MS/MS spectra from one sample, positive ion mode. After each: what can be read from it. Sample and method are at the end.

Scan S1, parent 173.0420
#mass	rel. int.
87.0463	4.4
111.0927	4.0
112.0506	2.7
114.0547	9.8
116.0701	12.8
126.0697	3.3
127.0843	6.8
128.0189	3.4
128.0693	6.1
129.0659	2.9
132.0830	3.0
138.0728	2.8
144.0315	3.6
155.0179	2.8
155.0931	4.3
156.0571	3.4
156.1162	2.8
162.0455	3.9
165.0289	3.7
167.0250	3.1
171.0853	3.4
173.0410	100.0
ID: By mass alone: 112.0506 C4H6N3O+. It comes off at 16 s.

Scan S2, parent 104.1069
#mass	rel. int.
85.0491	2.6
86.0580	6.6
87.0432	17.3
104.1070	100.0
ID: Tentative composition C5H14NO+. This scan alone may not settle the call. It comes off at 17 s.

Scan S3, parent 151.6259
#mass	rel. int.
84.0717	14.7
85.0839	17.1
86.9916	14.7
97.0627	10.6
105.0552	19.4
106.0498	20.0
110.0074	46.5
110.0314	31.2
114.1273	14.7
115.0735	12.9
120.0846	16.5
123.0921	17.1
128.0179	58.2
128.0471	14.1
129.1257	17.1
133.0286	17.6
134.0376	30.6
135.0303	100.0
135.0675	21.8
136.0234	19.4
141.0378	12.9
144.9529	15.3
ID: Not annotated. It comes off at 17 s.

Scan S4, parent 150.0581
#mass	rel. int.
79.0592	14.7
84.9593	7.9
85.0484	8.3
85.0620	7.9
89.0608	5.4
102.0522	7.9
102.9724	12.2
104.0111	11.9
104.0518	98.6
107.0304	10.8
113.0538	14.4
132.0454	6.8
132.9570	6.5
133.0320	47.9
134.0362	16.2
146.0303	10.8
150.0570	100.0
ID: Likely Methionine, CSCCC(N)C(=O)O (C5H11NO2S, [M+H]+). This scan alone may not settle the call. (p = 0.85). It comes off at 20 s.
Candidates for C5H11NO2S [M+H]+, with the chance of each: Methionine, CSCCC(N)C(=O)O (0.85); not listed (0.15)
Peak assignments: 150.0570 C5H12NO2S+ precursor; 133.0320 C5H9O2S+ (loss of NH3); 104.0518 C4H10NS+ (loss of CH2O2)

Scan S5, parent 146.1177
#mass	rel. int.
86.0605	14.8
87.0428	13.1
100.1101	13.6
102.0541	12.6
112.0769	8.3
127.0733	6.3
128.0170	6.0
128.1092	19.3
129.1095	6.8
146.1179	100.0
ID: Composition C7H16NO2+; not identified further. It comes off at 21 s.

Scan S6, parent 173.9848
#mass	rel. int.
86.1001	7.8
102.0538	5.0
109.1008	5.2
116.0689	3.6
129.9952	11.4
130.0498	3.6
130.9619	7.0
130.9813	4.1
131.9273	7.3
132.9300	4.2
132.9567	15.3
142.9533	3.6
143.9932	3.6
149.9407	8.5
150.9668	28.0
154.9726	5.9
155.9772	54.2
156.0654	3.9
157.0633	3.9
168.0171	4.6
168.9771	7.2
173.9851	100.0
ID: Reads as inorganic or metal-containing ion. (p = 0.80). It comes off at 26 s.

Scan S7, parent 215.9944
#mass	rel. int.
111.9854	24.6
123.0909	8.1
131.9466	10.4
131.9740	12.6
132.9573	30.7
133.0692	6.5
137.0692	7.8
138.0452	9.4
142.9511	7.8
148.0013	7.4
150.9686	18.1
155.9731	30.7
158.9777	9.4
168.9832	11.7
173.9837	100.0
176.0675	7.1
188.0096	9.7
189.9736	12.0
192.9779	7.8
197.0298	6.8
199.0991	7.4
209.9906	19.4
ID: Reads as inorganic or metal-containing ion. (p = 0.65). It comes off at 29 s.

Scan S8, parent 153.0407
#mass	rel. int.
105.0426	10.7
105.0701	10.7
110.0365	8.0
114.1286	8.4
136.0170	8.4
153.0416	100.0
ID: Tentative composition C5H5N4O2+. It comes off at 33 s.

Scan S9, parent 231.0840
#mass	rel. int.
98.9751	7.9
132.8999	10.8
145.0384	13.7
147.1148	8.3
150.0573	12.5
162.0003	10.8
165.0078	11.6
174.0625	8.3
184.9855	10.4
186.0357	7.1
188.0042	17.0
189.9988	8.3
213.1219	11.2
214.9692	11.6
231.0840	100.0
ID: Tentative composition C8H16NaO6+. This ion alone may not settle the call. It comes off at 37 s.

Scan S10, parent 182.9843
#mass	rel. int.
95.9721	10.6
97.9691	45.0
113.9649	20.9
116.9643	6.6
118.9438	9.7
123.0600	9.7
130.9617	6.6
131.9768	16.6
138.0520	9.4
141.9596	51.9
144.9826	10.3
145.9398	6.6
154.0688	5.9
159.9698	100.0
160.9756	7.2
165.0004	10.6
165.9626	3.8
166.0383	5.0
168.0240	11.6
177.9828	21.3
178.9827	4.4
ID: Reads as inorganic or metal-containing ion. (p = 0.80). It comes off at 51 s.

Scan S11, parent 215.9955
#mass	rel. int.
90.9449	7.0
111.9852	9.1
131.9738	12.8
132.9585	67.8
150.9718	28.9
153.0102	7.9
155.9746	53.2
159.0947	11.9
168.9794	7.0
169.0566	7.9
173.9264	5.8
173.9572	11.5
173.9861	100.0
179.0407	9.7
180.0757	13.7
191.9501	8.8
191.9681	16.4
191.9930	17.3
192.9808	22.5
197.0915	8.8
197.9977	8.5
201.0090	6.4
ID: Reads as inorganic or metal-containing ion. (p = 0.80). It comes off at 59 s.

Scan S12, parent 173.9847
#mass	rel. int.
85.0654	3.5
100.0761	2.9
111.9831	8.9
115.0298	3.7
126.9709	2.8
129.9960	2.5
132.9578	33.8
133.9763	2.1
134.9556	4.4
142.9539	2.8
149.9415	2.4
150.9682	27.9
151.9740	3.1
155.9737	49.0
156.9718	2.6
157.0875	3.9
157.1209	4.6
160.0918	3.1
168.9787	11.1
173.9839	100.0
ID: Reads as inorganic or metal-containing ion. (p = 0.80). It comes off at 60 s.

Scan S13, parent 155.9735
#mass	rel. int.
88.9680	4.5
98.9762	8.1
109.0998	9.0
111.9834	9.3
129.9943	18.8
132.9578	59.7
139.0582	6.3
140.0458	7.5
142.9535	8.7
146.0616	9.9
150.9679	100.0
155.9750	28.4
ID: Reads as inorganic or metal-containing ion. (p = 0.80). It comes off at 60 s.

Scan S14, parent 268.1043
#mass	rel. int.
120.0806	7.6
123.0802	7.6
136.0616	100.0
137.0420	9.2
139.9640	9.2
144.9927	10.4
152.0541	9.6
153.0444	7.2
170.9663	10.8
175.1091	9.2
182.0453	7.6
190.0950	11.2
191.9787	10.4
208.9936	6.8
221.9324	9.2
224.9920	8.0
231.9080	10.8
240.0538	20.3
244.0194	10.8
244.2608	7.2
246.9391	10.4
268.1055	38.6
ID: [M+H]+ of C10H13N5O4; a weak lead is Adenosine, Nc1ncnc2c1ncn2C1OC(CO)C(O)C1O or something close to it. (p = 0.63). It comes off at 62 s.
Candidates for C10H13N5O4 [M+H]+, with the chance of each: Adenosine, Nc1ncnc2c1ncn2C1OC(CO)C(O)C1O (0.34); 2-(6-aminopurin-9-yl)oxane-3,4,5-triol, Nc1ncnc2c1ncn2C1OCC(O)C(O)C1O (0.04); 2-(hydroxymethyl)-5-(2-imino-1H-purin-9-yl)oxolane-3,4-diol, N=c1nc2c(c[nH]1)ncn2C1OC(CO)C(O)C1O (0.04); not listed (0.58)
Peak assignments: 268.1055 C10H14N5O4+ precursor; 136.0616 C5H6N5+ (loss of C5H8O4); 120.0806 C8H10N+ (loss of C2H4N4O4)

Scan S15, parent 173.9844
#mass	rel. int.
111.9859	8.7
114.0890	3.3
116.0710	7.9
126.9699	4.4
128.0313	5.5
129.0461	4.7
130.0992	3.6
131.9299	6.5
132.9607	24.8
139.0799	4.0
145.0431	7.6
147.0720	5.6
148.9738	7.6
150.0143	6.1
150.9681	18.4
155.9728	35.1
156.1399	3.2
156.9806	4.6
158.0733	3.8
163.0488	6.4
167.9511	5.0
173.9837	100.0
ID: Reads as inorganic or metal-containing ion. This scan alone may not settle the call. (p = 0.78). It comes off at 92 s.

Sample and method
Organism: Mus musculus
Mass spectrometer: Bruker impact HD (Q-TOF)
Preparation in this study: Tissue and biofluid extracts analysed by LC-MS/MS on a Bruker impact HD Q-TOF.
Time: embryonic day 17.5
Project: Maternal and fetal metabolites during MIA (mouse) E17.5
